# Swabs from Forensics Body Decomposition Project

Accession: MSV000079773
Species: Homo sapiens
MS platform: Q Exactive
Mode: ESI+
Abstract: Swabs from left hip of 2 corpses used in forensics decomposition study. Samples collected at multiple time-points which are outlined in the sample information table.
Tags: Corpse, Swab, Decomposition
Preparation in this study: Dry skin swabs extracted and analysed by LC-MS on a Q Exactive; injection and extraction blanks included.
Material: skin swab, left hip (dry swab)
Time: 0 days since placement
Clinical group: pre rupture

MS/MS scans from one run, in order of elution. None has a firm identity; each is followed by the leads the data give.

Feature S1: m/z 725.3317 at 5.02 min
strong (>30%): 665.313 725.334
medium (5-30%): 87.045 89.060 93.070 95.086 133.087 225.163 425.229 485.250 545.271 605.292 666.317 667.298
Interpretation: Tentative composition C43H49O10+.
Assigned peaks: 725.334: precursor; 665.313: C41H45O8+ (C2H4O2 lost); 605.292: C39H41O6+; 545.271: C37H37O4+; 485.250: C35H33O2+; 425.229: C33H29+; 225.163: C17H21+; 95.086: C7H11+; 93.070: C7H9+; 87.045: C4H7O2+

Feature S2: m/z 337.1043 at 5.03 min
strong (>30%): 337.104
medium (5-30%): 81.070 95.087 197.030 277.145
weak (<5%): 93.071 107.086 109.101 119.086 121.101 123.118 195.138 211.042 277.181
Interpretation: Tentative composition C18H18NaO5+. The call may need more than this one scan.

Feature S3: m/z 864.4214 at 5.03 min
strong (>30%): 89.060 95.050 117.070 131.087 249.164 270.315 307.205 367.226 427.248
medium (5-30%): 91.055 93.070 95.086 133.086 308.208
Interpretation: Small ions: 117.070 C9H9+, 95.086 C7H11+, 93.070 C7H9+, 91.055 C7H7+, 89.060 C4H9O2+. Possible markers: 91.055 (benzyl or tropylium), 89.060 (polyethylene glycol unit).

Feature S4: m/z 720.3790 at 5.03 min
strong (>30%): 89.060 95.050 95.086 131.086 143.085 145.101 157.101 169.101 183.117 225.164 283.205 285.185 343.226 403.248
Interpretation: Candidate ion formulas, none certain: C34H58NO15+ (score 0.30, explains 100%). Small ions: 169.101 C13H13+, 157.101 C12H13+, 145.101 C11H13+, 143.085 C11H11+, 131.086 C10H11+, 95.086 C7H11+, 89.060 C4H9O2+. Possible markers: 89.060 (polyethylene glycol unit).

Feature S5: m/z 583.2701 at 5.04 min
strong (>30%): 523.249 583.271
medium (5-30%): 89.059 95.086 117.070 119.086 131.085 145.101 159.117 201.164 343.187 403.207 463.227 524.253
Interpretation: Likely formula C27H44O12 ([M+Na]+, ion C27H44NaO12+). This ion alone may not settle the call.
Assigned peaks: 583.271: precursor; 523.249: C25H40NaO10+ (C2H4O2 lost); 343.187: C19H28NaO4+; 201.164: C15H21+; 159.117: C12H15+; 145.101: C11H13+; 131.085: C10H11+; 119.086: C9H11+; 117.070: C9H9+; 95.086: C7H11+; 89.059: C4H9O2+

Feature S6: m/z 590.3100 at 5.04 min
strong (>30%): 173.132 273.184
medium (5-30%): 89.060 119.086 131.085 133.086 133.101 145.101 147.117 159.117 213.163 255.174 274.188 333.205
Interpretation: Candidate ion formulas, none certain: C35H44NO7+ (score 0.12, explains 95%). Small ions: 173.132 C13H17+, 159.117 C12H15+, 147.117 C11H15+, 145.101 C11H13+, 131.085 C10H11+, 119.086 C9H11+, 89.060 C4H9O2+. Possible markers: 89.060 (polyethylene glycol unit).

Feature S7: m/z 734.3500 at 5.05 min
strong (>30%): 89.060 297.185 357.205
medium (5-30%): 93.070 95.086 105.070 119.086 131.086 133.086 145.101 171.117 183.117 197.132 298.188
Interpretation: Small ions: 171.117 C13H15+, 145.101 C11H13+, 131.086 C10H11+, 119.086 C9H11+, 105.070 C8H9+, 95.086 C7H11+, 93.070 C7H9+, 89.060 C4H9O2+. Possible markers: 89.060 (polyethylene glycol unit).

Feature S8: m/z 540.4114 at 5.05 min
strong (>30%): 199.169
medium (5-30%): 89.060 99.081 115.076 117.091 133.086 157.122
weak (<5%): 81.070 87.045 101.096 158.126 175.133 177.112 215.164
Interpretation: Tentative composition C27H58NO9+. The call may need more than this one scan.
Assigned peaks: 199.169: C12H23O2+; 157.122: C9H17O2+; 117.091: C6H13O2+; 115.076: C6H11O2+; 99.081: C6H11O+; 89.060: C4H9O2+; 87.045: C4H7O2+; 81.070: C6H9+
Structure candidates for C27H54O9 [M+NH4]+, most likely first: 15% CCCCCCCCCCCCCOCCOCCOCCOCCOCCOCCOCC(=O)O; 85% other

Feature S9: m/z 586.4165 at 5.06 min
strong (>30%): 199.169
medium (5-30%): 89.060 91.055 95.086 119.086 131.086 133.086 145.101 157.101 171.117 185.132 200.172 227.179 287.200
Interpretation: Likely CCCCCCCCCC(=O)OCCOCCOCCOCCOCCOCCOCCOCCOCCO (C28H56O11, [M+NH4]+).
Assigned peaks: 287.200: C19H27O2+; 227.179: C17H23+; 199.169: C12H23O2+; 185.132: C14H17+; 171.117: C13H15+; 157.101: C12H13+; 145.101: C11H13+; 131.086: C10H11+; 119.086: C9H11+; 95.086: C7H11+; 91.055: C7H7+; 89.060: C4H9O2+
Structure candidates for C28H56O11 [M+NH4]+, most likely first: 71% CCCCCCCCCC(=O)OCCOCCOCCOCCOCCOCCOCCOCCOCCO; 29% other

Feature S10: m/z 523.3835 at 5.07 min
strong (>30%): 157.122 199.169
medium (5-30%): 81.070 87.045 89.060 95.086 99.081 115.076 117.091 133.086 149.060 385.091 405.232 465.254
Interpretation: Candidate ion formulas, none certain: C27H55O9+ (score 0.90, explains 83%). If right, neutral C27H54O9, [M+H]+. Under C27H55O9+: assigned ions: 199.169 C12H23O2+, 157.122 C9H17O2+, 149.060 C9H9O2+, 117.091 C6H13O2+, 115.076 C6H11O2+, 99.081 C6H11O+, 95.086 C7H11+, 89.060 C4H9O2+, 87.045 C4H7O2+, 81.070 C6H9+.

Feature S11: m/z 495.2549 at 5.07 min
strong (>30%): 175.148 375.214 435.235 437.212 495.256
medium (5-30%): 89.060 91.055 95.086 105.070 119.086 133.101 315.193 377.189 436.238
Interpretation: Likely formula C24H40O9 ([M+Na]+, ion C24H40NaO9+).
Assigned peaks: 495.256: precursor; 435.235: C22H36NaO7+ (C2H4O2 lost); 375.214: C20H32NaO5+; 315.193: C18H28NaO3+; 175.148: C13H19+; 119.086: C9H11+; 105.070: C8H9+; 95.086: C7H11+; 91.055: C7H7+; 89.060: C4H9O2+

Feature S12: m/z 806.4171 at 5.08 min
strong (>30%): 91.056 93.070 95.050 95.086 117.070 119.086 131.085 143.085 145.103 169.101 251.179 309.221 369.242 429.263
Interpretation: Small ions: 169.101 C13H13+, 143.085 C11H11+, 131.085 C10H11+, 119.086 C9H11+, 117.070 C9H9+, 95.086 C7H11+, 93.070 C7H9+.

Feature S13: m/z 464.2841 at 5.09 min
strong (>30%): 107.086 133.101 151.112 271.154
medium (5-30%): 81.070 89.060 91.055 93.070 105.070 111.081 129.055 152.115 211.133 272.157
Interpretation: Likely formula C22H38O9 ([M+NH4]+, ion C22H42NO9+).
Assigned peaks: 271.154: C14H23O5+; 211.133: C12H19O3+; 151.112: C10H15O+; 129.055: C6H9O3+; 111.081: C7H11O+; 107.086: C8H11+; 105.070: C8H9+; 93.070: C7H9+; 91.055: C7H7+; 89.060: C4H9O2+; 81.070: C6H9+

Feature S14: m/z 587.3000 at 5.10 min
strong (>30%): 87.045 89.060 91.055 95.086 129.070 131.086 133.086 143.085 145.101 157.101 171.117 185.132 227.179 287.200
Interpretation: Candidate ion formulas, none certain: C29H48O10P+ (score 0.17, explains 100%). Small ions: 171.117 C13H15+, 157.101 C12H13+, 145.101 C11H13+, 143.085 C11H11+, 131.086 C10H11+, 129.070 C10H9+, 95.086 C7H11+, 91.055 C7H7+, 89.060 C4H9O2+, 87.045 C4H7O2+. Possible markers: 91.055 (benzyl or tropylium), 89.060 (polyethylene glycol unit).

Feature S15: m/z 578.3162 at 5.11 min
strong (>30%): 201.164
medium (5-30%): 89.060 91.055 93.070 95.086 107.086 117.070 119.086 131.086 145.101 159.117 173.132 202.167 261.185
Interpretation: Tentative composition C27H48NO12+.
Assigned peaks: 261.185: C17H25O2+; 201.164: C15H21+; 173.132: C13H17+; 159.117: C12H15+; 145.101: C11H13+; 131.086: C10H11+; 119.086: C9H11+; 117.070: C9H9+; 107.086: C8H11+; 95.086: C7H11+; 93.070: C7H9+; 91.055: C7H7+; 89.060: C4H9O2+
